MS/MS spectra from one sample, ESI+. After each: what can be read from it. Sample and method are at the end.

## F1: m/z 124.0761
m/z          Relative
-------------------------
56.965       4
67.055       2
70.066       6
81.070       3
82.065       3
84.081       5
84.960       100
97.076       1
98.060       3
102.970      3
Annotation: Tentative composition C7H10NO+. This ion alone may not settle the call. Some main peaks are unassigned, so the spectrum may be mixed. tR 0.7 min.

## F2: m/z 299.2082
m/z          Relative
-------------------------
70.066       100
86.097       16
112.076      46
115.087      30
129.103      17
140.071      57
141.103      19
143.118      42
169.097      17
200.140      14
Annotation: Ranked ion formulas (unconfirmed): C14H27N4O3+ (95% of fragment height). The first would be C14H26N4O3 as [M+H]+. If C14H27N4O3+: fragment formulas: 200.140 C9H18N3O2+, 169.097 C8H13N2O2+, 143.118 C7H15N2O+, 141.103 C7H13N2O+, 140.071 C7H10NO2+, 129.103 C6H13N2O+, 115.087 C5H11N2O+, 112.076 C6H10NO+, 86.097 C5H12N+, 70.066 C4H8N+. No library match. tR 0.7 min.

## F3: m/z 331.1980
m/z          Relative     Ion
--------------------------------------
70.065       13           C4H8N+
86.097       31           C5H12N+
105.034      5            C7H5O+
115.087      36           C5H11N2O+
132.102      27           C6H14NO2+
143.082      30           C6H11N2O2+
143.118      34           C7H15N2O+
149.060      100          C9H9O2+
171.113      8            C8H15N2O2+
189.124      48           C8H17N2O3+
Annotation: Tentative composition C14H27N4O5+. (p = 0.83). tR 1.2 min.
Candidates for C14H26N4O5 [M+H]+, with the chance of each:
CC(N)C(=O)NC(C)C(=O)NC(C)C(=O)NC(C(=O)O)C(C)C: 0.13
CCC(C)C(NC(=O)CNC(=O)C(C)NC(=O)C(C)N)C(=O)O (in silico): 0.08
CC(C)CC(NC(=O)CNC(=O)C(C)NC(=O)C(C)N)C(=O)O (in silico): 0.03
not listed: 0.76

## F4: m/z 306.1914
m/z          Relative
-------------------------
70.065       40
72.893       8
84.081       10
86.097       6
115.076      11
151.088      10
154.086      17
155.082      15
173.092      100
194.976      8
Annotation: Tentative composition C14H28NO6+. Some main peaks are unassigned, so the spectrum may be mixed. tR 1.4 min.

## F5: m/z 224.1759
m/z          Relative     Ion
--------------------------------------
70.066       37           C4H8N+
120.081      6            C8H10N+
127.051      10
139.087      8            C7H11N2O+ (loss of C5H11N)
140.071      12
140.144      11           C9H18N+ (loss of C3H4N2O)
165.103      10           C9H13N2O+ (loss of C3H9N)
207.113      6
207.150      8            C12H19N2O+ (loss of NH3)
224.176      100          precursor
Annotation: Tentative composition C12H22N3O+. (p = 0.72). tR 1.4 min.

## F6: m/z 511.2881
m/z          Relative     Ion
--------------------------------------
70.066       100          C4H8N+
86.060       18           C4H8NO+
86.097       17           C5H12N+
115.087      25           C5H11N2O+
116.071      13           C5H10NO2+
127.087      21           C6H11N2O+
155.082      56           C7H11N2O2+
173.093      11           C7H13N2O3+
189.088      11
268.166      28           C13H22N3O3+
Annotation: Likely formula C23H38N6O7 ([M+H]+, ion C23H39N6O7+). (p = 0.82). tR 2.2 min.
Candidates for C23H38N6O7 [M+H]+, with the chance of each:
CC(C)CC(NC(=O)C1CCCN1C(=O)CN)C(=O)NC(C)C(=O)NCC(=O)N1CCCC1C(=O)O: 0.20
CCC(C)C(NC(=O)C(C)NC(=O)CNC(=O)C1CCCN1)C(=O)N1CCCC1C(=O)NCC(=O)O: 0.08
not listed: 0.72

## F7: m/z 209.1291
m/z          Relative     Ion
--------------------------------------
59.050       42           C3H7O+
70.065       39           C4H8N+
86.097       29           C5H12N+
105.034      63           C7H5O+
109.065      36           C7H9O+
149.060      100          C9H9O2+ (loss of C2H8N2)
151.112      59           C10H15O+ (loss of CH2N2O)
153.102      33           C8H13N2O+ (loss of C3H4O)
183.150      30
193.098      44           C10H13N2O2+ (loss of CH4)
Annotation: Tentative composition C11H17N2O2+. A better scan would help confirm this. (p = 0.84). tR 2.4 min.

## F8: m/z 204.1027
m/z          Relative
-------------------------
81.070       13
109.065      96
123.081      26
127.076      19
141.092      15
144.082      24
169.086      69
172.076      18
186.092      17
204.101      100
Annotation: Precursor loses H2O to 186.092, CH4O to 172.076, C2H4O2 to 144.082. Fragments with one fitting formula: 144.082 C10H10N+, 109.065 C7H9O+, 81.070 C6H9+. Formula: undetermined. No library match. tR 3.1 min.

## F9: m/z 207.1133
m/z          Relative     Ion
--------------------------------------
84.960       3
93.949       1
114.092      47           C6H12NO+ (loss of C5H3NO)
115.095      2
190.124      2
207.113      100          precursor
Annotation: Likely formula C11H14N2O2 ([M+H]+, ion C11H15N2O2+). (p = 0.83). tR 3.6 min.

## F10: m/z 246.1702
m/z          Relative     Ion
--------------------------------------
81.070       13           C6H9+
101.060      15           C5H9O2+
109.065      57           C7H9O+
111.045      11           C6H7O2+
123.081      29
124.087      100
147.117      23           C11H15+ (loss of CH9NO4)
151.112      15           C10H15O+ (loss of C2H9NO3)
169.086      57           C9H13O3+ (loss of C3H11NO)
193.123      21           C12H17O2+ (loss of 2 H2O + NH3)
Annotation: Likely formula C12H20O4 ([M+NH4]+, ion C12H24NO4+). (p = 0.97). tR 4.9 min.

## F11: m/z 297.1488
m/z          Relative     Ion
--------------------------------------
209.097      44           C15H13O+ (loss of C4H8O2)
227.070      12           C14H11O3+ (loss of C5H10)
227.107      32           C15H15O2+ (loss of C4H6O)
237.091      100          C16H13O2+ (loss of C3H8O)
238.094      9
255.102      39           C16H15O3+ (loss of C3H6)
269.118      35           C17H17O3+ (loss of C2H4)
269.150      8
279.140      24
297.149      79           precursor
Annotation: Likely formula C19H20O3 ([M+H]+, ion C19H21O3+). (p = 0.84). tR 6.3 min.

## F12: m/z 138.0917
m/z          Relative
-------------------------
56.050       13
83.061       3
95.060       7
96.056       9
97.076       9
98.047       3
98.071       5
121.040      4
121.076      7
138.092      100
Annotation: Tentative composition C8H12NO+. tR 7.8 min.

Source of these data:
Species: Homo sapiens
Instrument: Q Exactive
Preparation in this study: Teeth powdered, extracted with MeOH:H2O:EtOAc (1:1:1) with internal standard, dried, resuspended in MeOH:H2O; Vanquish UHPLC C18 column, Q Exactive, positive mode DDA.
Sample: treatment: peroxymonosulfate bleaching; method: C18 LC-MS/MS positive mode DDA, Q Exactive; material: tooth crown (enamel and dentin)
Title: phase 3 300 human teeth samples
Repository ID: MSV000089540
